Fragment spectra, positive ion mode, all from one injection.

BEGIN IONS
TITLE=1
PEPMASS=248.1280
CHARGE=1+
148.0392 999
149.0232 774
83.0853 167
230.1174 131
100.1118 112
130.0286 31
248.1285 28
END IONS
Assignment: [M+H]+ of C14H17NO3, probably 2-(cyclohexylcarbamoyl)benzoic acid, O=C(O)c1ccccc1C(=O)NC1CCCCC1. Class: Benzene and substituted derivatives. Estimated probability 0.76. tR 540 s.
Fragment ions: 248.1285 C14H18NO3+ (precursor); 230.1174 C14H16NO2+ loss of H2O; 149.0232 C8H5O3+ from *C(=O)c1ccccc1C(=O)O; 148.0392 C8H6NO2+; 100.1118 C6H14N+ from *NC1CCCCC1; 83.0853 C6H11+ from *C1CCCCC1
Structure candidates for C14H17NO3 [M+H]+, most likely first: 2-(cyclohexylcarbamoyl)benzoic acid, O=C(O)c1ccccc1C(=O)NC1CCCCC1 76%; other 24%

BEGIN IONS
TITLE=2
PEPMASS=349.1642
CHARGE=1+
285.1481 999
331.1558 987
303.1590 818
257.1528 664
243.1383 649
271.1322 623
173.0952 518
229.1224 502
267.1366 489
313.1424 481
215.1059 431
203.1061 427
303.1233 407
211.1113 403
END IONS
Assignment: C19H25O6+; most likely C19H24O6 as [M+H]+. No structure assigned. Estimated probability 0.86. tR 544 s.
Fragment ions: 313.1424 C19H21O4+ loss of 2 H2O; 303.1590 C18H23O4+ loss of CH2O2; 285.1481 C18H21O3+ loss of CH2O2 + H2O; 271.1322 C17H19O3+ loss of C2H6O3; 267.1366 C18H19O2+ loss of CH6O4; 257.1528 C17H21O2+ loss of C2H4O4; 243.1383 C16H19O2+; 229.1224 C15H17O2+; 215.1059 C14H15O2+; 211.1113 C15H15O+; 203.1061 C13H15O2+; 173.0952 C12H13O+

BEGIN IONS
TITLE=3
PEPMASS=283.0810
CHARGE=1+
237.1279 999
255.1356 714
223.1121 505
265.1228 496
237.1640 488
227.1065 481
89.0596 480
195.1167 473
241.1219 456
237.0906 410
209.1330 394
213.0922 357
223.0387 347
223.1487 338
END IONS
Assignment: The ion is C13H15O7+. A better scan would help confirm this. tR 545 s.

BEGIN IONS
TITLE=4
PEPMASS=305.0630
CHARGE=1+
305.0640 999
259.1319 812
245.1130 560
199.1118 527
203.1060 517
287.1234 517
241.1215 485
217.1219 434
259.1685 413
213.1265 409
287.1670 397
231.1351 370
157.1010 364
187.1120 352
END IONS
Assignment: Tentative composition C13H14NaO7+. This ion alone may not settle the call. tR 552 s.

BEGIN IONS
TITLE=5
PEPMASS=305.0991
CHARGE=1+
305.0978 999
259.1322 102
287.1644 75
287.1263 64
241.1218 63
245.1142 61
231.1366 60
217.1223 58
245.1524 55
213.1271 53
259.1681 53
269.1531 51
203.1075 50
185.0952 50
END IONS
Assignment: Tentative composition C14H18NaO6+. A better scan would help confirm this. tR 560 s.

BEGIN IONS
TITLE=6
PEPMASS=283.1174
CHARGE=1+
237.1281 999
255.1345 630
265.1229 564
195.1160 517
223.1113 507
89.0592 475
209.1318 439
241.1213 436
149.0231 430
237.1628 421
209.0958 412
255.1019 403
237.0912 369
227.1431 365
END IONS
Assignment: Tentative composition C14H19O6+. A better scan would help confirm this. tR 563 s.

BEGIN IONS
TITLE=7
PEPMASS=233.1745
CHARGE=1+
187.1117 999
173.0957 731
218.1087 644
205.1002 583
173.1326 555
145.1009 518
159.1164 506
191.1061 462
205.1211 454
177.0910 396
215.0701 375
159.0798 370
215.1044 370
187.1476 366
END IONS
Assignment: Unknown. tR 572 s.

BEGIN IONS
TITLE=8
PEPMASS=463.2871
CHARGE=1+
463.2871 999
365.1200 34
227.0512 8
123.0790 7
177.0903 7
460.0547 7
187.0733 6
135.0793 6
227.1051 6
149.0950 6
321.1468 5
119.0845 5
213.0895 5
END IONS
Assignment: Tentative composition C21H44NaO9+. This ion alone may not settle the call. tR 577 s.

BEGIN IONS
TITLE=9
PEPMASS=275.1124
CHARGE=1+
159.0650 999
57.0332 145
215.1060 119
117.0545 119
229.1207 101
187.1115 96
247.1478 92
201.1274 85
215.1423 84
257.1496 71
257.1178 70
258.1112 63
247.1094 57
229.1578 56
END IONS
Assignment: Tentative composition C12H19O7+. Estimated probability 0.57. tR 587 s.
Fragment ions: 159.0650 C7H11O4+; 117.0545 C5H9O3+; 57.0332 C3H5O+
Structure candidates for C12H18O7 [M+H]+, most likely first: 2,3-diacetyloxypropyl 4-oxopentanoate, CC(=O)CCC(=O)OCC(COC(C)=O)OC(C)=O 9%; CC(=O)CCC(=O)OC(COC(C)=O)COC(C)=O (in silico) 8%; other 83%

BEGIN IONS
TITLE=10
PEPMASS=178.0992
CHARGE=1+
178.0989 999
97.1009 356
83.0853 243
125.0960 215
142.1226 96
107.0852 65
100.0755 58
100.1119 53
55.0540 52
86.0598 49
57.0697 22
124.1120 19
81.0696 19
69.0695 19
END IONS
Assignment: [M+H]+ of C8H16ClNO; best candidate, uncertain: 8-chlorooctanamide, NC(=O)CCCCCCCCl. Class: Fatty Acyls. Estimated probability 0.64. tR 589 s.
Fragment ions: 178.0989 C8H17ClNO+ (precursor); 142.1226 C8H16NO+ loss of HCl; 124.1120 C8H14N+ loss of H3ClO; 100.1119 C6H14N+ loss of C2H3ClO; 100.0755 C5H10NO+ loss of C3H7Cl; 97.1009 C7H13+ loss of CH4ClNO; 86.0598 C4H8NO+ loss of C4H9Cl; 83.0853 C6H11+ loss of C2H6ClNO; 81.0696 C6H9+ loss of C2H8ClNO; 69.0695 C5H9+; 57.0697 C4H9+; 55.0540 C4H7+
Structure candidates for C8H16ClNO [M+H]+, most likely first: 8-chlorooctanamide, NC(=O)CCCCCCCCl 64%; other 36%

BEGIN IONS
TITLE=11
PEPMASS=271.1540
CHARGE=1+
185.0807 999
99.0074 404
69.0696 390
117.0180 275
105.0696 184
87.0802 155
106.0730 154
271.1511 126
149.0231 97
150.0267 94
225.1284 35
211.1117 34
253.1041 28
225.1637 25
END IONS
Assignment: Tentative composition C14H23O5+. Estimated probability 0.57. tR 592 s.
Fragment ions: 271.1511 C14H23O5+ (precursor); 185.0807 C9H13O4+ loss of C5H10O; 149.0231 C8H5O3+; 117.0180 C4H5O4+; 105.0696 C8H9+; 99.0074 C4H3O3+; 87.0802 C5H11O+; 69.0696 C5H9+

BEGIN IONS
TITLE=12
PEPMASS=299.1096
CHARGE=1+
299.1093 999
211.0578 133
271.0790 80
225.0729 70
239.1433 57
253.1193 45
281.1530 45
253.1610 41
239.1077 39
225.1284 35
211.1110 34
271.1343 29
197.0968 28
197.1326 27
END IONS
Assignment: The ion is C12H20NaO7+. A better scan would help confirm this. tR 596 s.

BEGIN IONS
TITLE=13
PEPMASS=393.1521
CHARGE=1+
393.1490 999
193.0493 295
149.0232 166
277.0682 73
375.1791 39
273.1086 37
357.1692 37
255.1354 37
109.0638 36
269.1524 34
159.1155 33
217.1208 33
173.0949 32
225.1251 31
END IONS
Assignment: C18H26NaO8+; most likely C18H26O8 as [M+Na]+. No structure assigned. Class: Benzene and substituted derivatives. A better scan would help confirm this. Estimated probability 0.85. tR 596 s.
Fragment ions: 393.1490 C18H26NaO8+ (precursor); 277.0682 C12H14NaO6+; 273.1086 C14H18NaO4+; 255.1354 C15H20NaO2+; 225.1251 C14H18NaO+; 217.1208 C14H17O2+; 193.0493 C10H9O4+; 173.0949 C12H13O+; 149.0232 C8H5O3+; 109.0638 C7H9O+

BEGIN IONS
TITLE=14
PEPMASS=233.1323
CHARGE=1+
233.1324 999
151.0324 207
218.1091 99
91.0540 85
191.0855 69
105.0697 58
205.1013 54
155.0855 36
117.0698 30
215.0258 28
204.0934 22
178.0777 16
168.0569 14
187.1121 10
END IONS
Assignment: Tentative composition C18H17+. Estimated probability 0.81. tR 612 s.
Fragment ions: 233.1324 C18H17+ (precursor); 218.1091 C17H14+•; 205.1013 C16H13+ loss of C2H4; 204.0934 C16H12+•; 191.0855 C15H11+ loss of C3H6; 155.0855 C12H11+ loss of C6H6; 117.0698 C9H9+; 105.0697 C8H9+; 91.0540 C7H7+

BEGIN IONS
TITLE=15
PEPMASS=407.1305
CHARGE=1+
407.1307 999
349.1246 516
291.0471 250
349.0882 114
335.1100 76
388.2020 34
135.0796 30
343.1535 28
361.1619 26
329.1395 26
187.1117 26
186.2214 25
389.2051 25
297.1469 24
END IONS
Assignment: Tentative composition C18H24NaO9+. A better scan would help confirm this. Estimated probability 0.71. tR 622 s.
Fragment ions: 407.1307 C18H24NaO9+ (precursor); 349.1246 C16H22NaO7+ loss of C2H2O2; 349.0882 C15H18NaO8+ loss of C3H6O; 335.1100 C15H20NaO7+ loss of C3H4O2; 291.0471 C12H12NaO7+; 187.1117 C13H15O+; 135.0796 C9H11O+

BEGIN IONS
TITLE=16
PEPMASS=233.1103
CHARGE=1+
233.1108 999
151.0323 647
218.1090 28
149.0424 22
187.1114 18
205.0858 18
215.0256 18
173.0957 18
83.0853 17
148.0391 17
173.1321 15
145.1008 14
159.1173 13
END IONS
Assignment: Tentatively N-Cyclohexyl-1,3-benzothiazol-2-amine, c1ccc2sc(NC3CCCCC3)nc2c1 or a related isomer (C13H16N2S, [M+H]+). A better scan would help confirm this. Estimated probability 0.54. tR 624 s.
Fragment ions: 233.1108 C13H17N2S+ (precursor); 151.0323 C7H7N2S+ loss of C6H10
Structure candidates for C13H16N2S [M+H]+, most likely first: N-Cyclohexyl-1,3-benzothiazol-2-amine, c1ccc2sc(NC3CCCCC3)nc2c1 31%; 3-cyclohexyl-1H-benzimidazole-2-thione, S=c1[nH]c2ccccc2n1C1CCCCC1 3%; other 66%

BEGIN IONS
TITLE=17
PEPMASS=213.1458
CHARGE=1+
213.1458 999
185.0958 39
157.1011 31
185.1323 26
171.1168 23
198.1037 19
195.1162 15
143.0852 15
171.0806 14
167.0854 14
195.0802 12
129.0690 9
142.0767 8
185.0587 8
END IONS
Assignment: Unknown. tR 627 s.

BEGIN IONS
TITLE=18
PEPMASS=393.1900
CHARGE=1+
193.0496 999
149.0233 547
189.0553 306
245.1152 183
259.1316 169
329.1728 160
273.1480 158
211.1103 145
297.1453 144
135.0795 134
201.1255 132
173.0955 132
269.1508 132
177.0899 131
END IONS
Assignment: Tentative composition C21H29O7+. Estimated probability 0.71. tR 636 s.
Fragment ions: 329.1728 C20H25O4+ loss of CH2O2 + H2O; 273.1480 C17H21O3+; 259.1316 C16H19O3+; 211.1103 C15H15O+; 193.0496 C10H9O4+; 177.0899 C11H13O2+; 173.0955 C12H13O+; 149.0233 C8H5O3+; 135.0795 C9H11O+
Structure candidates, most likely first: 1-Acetyltagitinin A, C=C1C(=O)OC2CC(C)C3(O)CC(OC(C)=O)C(C)(CC(OC(=O)C(C)C)C12)O3 as [M+H-H2O]+ 14%; CC(=O)OC1(C)C(=O)OC2C3C(=C(C)CC(OC(=O)C(C)C)C21)C(=O)CC3C as [M+H]+ 8%; COC1C(=O)C=C(C)C2CC3OC(=O)CC4C(C)C(O)C5(O)OCC34C5C21C as [M+H]+ 4%; other 74%

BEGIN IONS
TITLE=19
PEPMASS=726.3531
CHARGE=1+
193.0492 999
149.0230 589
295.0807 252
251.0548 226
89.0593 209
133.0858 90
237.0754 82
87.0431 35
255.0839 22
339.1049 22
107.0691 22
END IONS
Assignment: By mass alone: 133.0858 C6H13O3+, 89.0593 C4H9O2+. tR 637 s.

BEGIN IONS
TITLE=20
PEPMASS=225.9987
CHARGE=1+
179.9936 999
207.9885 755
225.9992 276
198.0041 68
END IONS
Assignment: [M+H]+ of C9H7NO2S2, probably 2-(1,3-benzothiazol-2-ylsulfanyl)acetic acid, O=C(O)CSc1nc2ccccc2s1. Class: Benzothiazoles. Estimated probability 0.79. tR 643 s.
Fragment ions: 225.9992 C9H8NO2S2+ (precursor); 207.9885 C9H6NOS2+ loss of H2O; 198.0041 C8H8NOS2+ loss of CO; 179.9936 C8H6NS2+ loss of CH2O2
Structure candidates for C9H7NO2S2 [M+H]+, most likely first: 2-(1,3-benzothiazol-2-ylsulfanyl)acetic acid, O=C(O)CSc1nc2ccccc2s1 79%; other 21%

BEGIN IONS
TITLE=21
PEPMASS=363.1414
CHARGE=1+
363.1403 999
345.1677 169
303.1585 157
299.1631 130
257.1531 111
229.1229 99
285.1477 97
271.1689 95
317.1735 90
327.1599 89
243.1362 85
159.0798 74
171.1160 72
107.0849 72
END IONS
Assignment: Tentative composition C17H24NaO7+. A better scan would help confirm this. Estimated probability 0.68. tR 645 s.
Fragment ions: 363.1403 C17H24NaO7+ (precursor); 171.1160 C13H15+; 159.0798 C11H11O+; 107.0849 C8H11+

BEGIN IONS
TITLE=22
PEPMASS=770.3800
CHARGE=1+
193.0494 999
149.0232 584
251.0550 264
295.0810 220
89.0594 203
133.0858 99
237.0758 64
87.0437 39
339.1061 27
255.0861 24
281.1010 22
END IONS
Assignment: Tentative composition C34H60NO18+. This ion alone may not settle the call. Estimated probability 0.62. tR 649 s.
Fragment ions: 295.0810 C14H15O7+; 251.0550 C12H11O6+; 237.0758 C12H13O5+; 193.0494 C10H9O4+; 149.0232 C8H5O3+; 133.0858 C6H13O3+; 89.0594 C4H9O2+

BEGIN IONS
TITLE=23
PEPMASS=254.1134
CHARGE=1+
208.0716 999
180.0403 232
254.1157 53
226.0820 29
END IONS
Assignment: C11H16N3O4+; most likely C11H15N3O4 as [M+H]+. No structure assigned. Estimated probability 0.75. tR 653 s.
Fragment ions: 254.1157 C11H16N3O4+ (precursor); 208.0716 C9H10N3O3+ loss of C2H6O; 180.0403 C7H6N3O3+ loss of C4H10O
Structure candidates for C11H15N3O4 [M+H]+, most likely first: diethyl 2-[(1H-pyrazol-5-ylamino)methylidene]propanedioate, CCOC(=O)C(=CNc1ccn[nH]1)C(=O)OCC 6%; diethyl 2,6-diaminopyridine-3,5-dicarboxylate, CCOC(=O)c1cc(C(=O)OCC)c(N)nc1N 5%; other 89%

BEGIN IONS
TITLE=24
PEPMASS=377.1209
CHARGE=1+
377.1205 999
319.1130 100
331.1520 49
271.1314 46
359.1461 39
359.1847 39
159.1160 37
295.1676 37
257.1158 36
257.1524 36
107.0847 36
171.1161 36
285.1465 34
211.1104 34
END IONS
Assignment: Tentative composition C17H22NaO8+. A better scan would help confirm this. Estimated probability 0.85. tR 659 s.
Fragment ions: 377.1205 C17H22NaO8+ (precursor); 257.1158 C16H17O3+; 211.1104 C15H15O+; 171.1161 C13H15+; 159.1160 C12H15+; 107.0847 C8H11+
Structure candidates for C17H22O8 [M+Na]+, most likely first: Fusarenon X, CC(=O)OC1C(O)C2OC3C=C(C)C(=O)C(O)C3(CO)C1(C)C21CO1 15%; COC(=O)C1C2(C)C(=O)OC(O)C2(C)C2(O)CCC3(C)OC(=O)CC132 4%; other 81%

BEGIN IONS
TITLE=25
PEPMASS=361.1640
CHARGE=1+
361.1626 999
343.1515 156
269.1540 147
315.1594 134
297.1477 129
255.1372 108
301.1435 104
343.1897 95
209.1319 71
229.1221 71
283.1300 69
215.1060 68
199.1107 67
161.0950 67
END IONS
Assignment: The ion is C20H25O6+. Estimated probability 1.00. tR 664 s.
Fragment ions: 361.1626 C20H25O6+ (precursor); 315.1594 C19H23O4+ loss of CH2O2; 301.1435 C18H21O4+ loss of C2H4O2; 297.1477 C19H21O3+ loss of CH2O2 + H2O; 269.1540 C18H21O2+ loss of C2H4O4; 255.1372 C17H19O2+; 229.1221 C15H17O2+; 215.1060 C14H15O2+; 209.1319 C16H17+; 199.1107 C14H15O+; 161.0950 C11H13O+

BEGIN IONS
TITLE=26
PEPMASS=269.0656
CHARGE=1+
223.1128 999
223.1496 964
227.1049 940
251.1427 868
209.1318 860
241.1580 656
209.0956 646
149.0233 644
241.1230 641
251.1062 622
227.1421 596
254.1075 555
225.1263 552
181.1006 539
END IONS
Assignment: Tentative composition C12H13O7+. A better scan would help confirm this. tR 672 s.

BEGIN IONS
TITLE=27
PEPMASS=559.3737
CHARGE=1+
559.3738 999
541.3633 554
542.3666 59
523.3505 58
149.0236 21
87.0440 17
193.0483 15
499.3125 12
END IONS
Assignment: Tentative composition C32H51N2O6+. Estimated probability 0.57. tR 675 s.
Fragment ions: 559.3738 C32H51N2O6+ (precursor); 541.3633 C32H49N2O5+ loss of H2O; 523.3505 C32H47N2O4+ loss of 2 H2O
Structure candidates for C32H50N2O6 [M+H]+, most likely first: CC1CC(C)CC(C)C(O)C(C#N)=CC=CCC(C2CCCC2C(=O)N2CCOCC2)OC(=O)CC(O)C(C)C1 12%; CC1(C)CC(C(CC(=O)O)NC(=O)CON=C2C=C3CCC4C(CCC5(C)C4CCC5(C)O)C3(C)CC2)CCO1 4%; other 84%

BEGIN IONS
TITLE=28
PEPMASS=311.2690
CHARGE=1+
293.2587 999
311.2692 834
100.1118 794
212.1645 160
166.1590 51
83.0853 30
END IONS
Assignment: [M+H]+ of C18H34N2O2; best candidate, uncertain: 1,8-diazacycloicosane-9,20-dione, O=C1CCCCCCCCCCC(=O)NCCCCCCN1. Estimated probability 0.52. tR 676 s.
Fragment ions: 311.2692 C18H35N2O2+ (precursor); 293.2587 C18H33N2O+ loss of H2O; 212.1645 C12H22NO2+ loss of C6H13N; 166.1590 C11H20N+; 100.1118 C6H14N+
Structure candidates for C18H34N2O2 [M+H]+, most likely first: 1,8-diazacycloicosane-9,20-dione, O=C1CCCCCCCCCCC(=O)NCCCCCCN1 52%; other 48%

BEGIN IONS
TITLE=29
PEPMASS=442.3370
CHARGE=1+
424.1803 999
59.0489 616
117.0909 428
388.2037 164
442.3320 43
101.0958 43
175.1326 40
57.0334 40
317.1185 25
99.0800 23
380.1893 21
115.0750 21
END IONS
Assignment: The ion is C21H48NO8+. Much of the strong signal is not assigned to this ion. tR 678 s.

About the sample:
Source given for the study: environmental samples
MS platform: Q Exactive
Preparation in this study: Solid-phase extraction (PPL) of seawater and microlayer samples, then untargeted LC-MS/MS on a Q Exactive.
Material: dissolved organic matter
Setting: seaspray mesocosm
Extract: solid-phase extraction (PPL)
Study: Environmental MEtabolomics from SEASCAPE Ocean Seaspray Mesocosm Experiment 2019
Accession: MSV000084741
